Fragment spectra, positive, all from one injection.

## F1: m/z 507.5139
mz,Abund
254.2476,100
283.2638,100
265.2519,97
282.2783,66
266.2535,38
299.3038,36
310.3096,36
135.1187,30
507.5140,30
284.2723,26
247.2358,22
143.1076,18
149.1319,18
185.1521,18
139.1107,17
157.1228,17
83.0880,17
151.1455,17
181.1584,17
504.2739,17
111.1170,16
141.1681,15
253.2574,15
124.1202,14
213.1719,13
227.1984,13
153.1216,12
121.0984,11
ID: Ion formula probably C34H67O2+. Some main peaks are unassigned, so the spectrum may be mixed. tR 9.7 min.

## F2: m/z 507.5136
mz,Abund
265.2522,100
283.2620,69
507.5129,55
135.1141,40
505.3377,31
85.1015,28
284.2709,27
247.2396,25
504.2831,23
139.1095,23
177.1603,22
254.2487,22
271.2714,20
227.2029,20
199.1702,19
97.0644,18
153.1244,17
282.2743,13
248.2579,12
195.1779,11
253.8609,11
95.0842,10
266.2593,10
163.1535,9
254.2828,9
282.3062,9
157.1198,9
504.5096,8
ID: Ion formula probably C34H67O2+. tR 9.7 min.

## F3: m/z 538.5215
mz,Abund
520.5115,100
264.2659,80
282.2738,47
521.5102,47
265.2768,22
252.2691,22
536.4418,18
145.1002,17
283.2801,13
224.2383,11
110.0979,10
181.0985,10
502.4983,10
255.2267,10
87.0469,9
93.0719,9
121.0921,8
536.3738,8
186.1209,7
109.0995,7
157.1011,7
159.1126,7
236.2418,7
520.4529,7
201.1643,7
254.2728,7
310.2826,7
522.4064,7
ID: Ion formula C34H68NO3+; adduct and structure open. This scan alone may not settle the call. tR 9.9 min.

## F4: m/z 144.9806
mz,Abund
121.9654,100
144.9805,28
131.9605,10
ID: Likely inorganic or metal-containing ion. tR 9.8 min.

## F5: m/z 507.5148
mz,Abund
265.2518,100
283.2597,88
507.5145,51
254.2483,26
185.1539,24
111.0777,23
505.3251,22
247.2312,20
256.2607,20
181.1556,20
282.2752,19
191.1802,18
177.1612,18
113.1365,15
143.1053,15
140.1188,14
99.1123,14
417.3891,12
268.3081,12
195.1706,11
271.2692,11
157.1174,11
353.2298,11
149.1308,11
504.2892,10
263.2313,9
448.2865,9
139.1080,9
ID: Ion formula C34H67O2+; adduct and structure open. This scan alone may not settle the call. Some main peaks are unassigned, so the spectrum may be mixed. tR 9.8 min.

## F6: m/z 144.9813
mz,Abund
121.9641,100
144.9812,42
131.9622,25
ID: Likely inorganic or metal-containing ion. tR 10.0 min.

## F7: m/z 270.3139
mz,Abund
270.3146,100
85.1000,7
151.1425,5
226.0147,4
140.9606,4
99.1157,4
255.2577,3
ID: Ion formula C18H40N+; adduct and structure open. This scan alone may not settle the call. tR 9.7 min.

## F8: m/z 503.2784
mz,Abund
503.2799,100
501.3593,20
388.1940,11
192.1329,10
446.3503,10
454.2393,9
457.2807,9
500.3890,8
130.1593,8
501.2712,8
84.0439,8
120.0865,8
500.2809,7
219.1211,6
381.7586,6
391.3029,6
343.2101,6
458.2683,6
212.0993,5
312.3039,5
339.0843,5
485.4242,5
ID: Low-mass fragments fit 130.1593 C8H20N+, 84.0439 C4H6NO+. Often a marker: 84.0439 (glutamate or glutamine fragment); isomers are possible. tR 9.8 min.

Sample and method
Sample origin: Homo sapiens
MS platform: maXis impact HD
Run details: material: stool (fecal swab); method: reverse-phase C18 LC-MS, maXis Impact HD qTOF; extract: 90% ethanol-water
Title: American Gut Phase 1 - Metabolomics
Tags: human, stool, fecal, metabolome
